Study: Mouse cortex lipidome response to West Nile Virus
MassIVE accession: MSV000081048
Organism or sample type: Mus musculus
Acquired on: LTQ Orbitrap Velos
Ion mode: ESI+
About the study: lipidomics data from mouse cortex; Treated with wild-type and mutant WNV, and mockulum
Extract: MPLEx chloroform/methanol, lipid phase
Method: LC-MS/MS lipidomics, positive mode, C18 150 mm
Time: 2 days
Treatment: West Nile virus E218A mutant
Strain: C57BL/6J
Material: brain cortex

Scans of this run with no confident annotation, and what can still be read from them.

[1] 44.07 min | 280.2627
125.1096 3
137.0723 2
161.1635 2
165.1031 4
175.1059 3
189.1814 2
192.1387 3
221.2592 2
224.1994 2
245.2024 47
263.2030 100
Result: Composition C18H34NO+; not identified further. A better scan would help confirm this. Some main peaks are unassigned, so the spectrum may be mixed.

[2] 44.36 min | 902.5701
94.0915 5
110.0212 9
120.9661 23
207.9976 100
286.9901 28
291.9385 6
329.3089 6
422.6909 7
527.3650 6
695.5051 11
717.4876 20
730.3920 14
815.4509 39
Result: Tentative composition C47H85NO13P+. This ion alone may not settle the call. (p = 0.70).
Peak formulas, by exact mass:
- 695.5051: C40H71O9+
- 717.4876: C35H74O12P+ (C12H11NO lost)
- 730.3920: C36H61NO12P+ (C11H24O lost)

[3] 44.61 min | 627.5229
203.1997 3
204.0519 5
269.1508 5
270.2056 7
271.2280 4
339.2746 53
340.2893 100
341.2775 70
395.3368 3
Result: Tentative composition C41H69O4+. What was isolated is the M+2 isotope of that ion.

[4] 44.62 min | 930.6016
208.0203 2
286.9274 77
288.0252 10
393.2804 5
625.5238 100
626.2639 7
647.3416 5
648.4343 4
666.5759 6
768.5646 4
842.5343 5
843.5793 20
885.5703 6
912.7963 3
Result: Tentative composition C49H89NO13P+. A better scan would help confirm this. (p = 0.69).
Peak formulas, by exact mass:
- 288.0252: C10H11NO7P+
- 842.5343: C48H77NO9P+ (CH12O4 lost)

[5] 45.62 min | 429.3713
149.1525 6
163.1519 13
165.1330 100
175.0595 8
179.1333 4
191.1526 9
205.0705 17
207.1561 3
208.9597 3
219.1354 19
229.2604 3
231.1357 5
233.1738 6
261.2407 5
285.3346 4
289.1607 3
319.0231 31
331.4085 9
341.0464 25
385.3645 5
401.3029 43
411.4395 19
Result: Composition C29H49O2+; not identified further. A better scan would help confirm this. Some main peaks are unassigned, so the spectrum may be mixed.

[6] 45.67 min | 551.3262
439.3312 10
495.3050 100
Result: Composition C34H48O4P+; not identified further. A better scan would help confirm this.

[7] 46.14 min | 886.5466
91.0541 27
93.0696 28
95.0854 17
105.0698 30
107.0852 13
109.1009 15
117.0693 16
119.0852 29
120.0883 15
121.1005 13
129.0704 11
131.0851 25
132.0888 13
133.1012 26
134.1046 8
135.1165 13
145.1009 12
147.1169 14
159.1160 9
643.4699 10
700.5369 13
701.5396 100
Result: Small ions: 159.1160 C12H15+, 147.1169 C11H15+, 145.1009 C11H13+, 135.1165 C10H15+, 133.1012 C10H13+, 131.0851 C10H11+, 129.0704 C10H9+, 121.1005 C9H13+, 119.0852 C9H11+, 117.0693 C9H9+, 109.1009 C8H13+, 107.0852 C8H11+, 105.0698 C8H9+, 95.0854 C7H11+, 93.0696 C7H9+, 91.0541 C7H7+. Possible markers: 91.0541 (benzyl or tropylium).

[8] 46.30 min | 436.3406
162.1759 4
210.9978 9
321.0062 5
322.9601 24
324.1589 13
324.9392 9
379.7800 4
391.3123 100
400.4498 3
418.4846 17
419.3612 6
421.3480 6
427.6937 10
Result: Tentative composition C26H46NO4+. A better scan would help confirm this. Some main peaks are unassigned, so the spectrum may be mixed.

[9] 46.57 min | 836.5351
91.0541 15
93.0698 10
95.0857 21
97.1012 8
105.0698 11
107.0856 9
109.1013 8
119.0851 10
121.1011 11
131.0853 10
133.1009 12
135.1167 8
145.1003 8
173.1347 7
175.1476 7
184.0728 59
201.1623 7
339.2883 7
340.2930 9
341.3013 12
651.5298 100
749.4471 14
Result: Composition C46H79NO10P+; not identified further. Class: Glycerophospholipids. (p = 1.00).
Peak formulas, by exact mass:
- 91.0541: C7H7+
- 93.0698: C7H9+
- 95.0857: C7H11+
- 97.1012: C7H13+
- 105.0698: C8H9+
- 107.0856: C8H11+
- 109.1013: C8H13+
- 119.0851: C9H11+
- 121.1011: C9H13+
- 131.0853: C10H11+
- 133.1009: C10H13+
- 135.1167: C10H15+
- 145.1003: C11H13+
- 175.1476: C13H19+
- 184.0728: C5H15NO4P+
- 339.2883: C21H39O3+

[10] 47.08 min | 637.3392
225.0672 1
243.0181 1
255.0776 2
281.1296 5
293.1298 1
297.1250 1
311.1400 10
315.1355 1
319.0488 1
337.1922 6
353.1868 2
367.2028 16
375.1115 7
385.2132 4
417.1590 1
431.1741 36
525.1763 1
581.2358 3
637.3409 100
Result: Ranked ion formulas (unconfirmed): C34H55O7P2+ (92% of fragment height).

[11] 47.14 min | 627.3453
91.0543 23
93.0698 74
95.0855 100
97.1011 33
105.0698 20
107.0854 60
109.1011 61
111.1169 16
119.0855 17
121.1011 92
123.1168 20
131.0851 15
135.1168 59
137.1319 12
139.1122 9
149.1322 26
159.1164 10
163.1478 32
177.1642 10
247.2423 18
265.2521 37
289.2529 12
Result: Small ions: 163.1478 C12H19+, 159.1164 C12H15+, 149.1322 C11H17+, 139.1122 C9H15O+, 137.1319 C10H17+, 135.1168 C10H15+, 131.0851 C10H11+, 123.1168 C9H15+, 121.1011 C9H13+, 119.0855 C9H11+, 111.1169 C8H15+, 109.1011 C8H13+, 107.0854 C8H11+, 105.0698 C8H9+, 97.1011 C7H13+, 95.0855 C7H11+, 93.0698 C7H9+, 91.0543 C7H7+. Possible markers: 91.0543 (benzyl or tropylium). Ranked ion formulas (unconfirmed): C43H47O4+ (100% of fragment height); C31H51N2O11+ (100% of fragment height).

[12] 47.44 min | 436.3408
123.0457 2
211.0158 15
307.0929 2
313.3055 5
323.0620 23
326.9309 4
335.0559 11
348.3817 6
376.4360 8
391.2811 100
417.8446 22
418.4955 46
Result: Tentative composition C26H46NO4+. A better scan would help confirm this.

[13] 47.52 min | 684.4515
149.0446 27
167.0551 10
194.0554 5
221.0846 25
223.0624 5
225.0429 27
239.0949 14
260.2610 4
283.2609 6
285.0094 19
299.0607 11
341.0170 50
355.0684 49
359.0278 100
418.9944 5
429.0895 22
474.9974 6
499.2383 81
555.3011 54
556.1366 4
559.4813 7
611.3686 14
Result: Likely siloxane background ion. (p = 0.95)

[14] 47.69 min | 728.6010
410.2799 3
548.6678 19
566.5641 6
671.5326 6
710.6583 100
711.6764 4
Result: Tentative composition C42H82NO8+. Some main peaks are unassigned, so the spectrum may be mixed.

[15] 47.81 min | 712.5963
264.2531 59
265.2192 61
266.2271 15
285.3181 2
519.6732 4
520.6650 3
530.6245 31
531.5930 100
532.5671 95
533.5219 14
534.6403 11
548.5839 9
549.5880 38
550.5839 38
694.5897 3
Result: Tentative composition C42H80NO7+. What was isolated is the M+2 isotope of that ion.
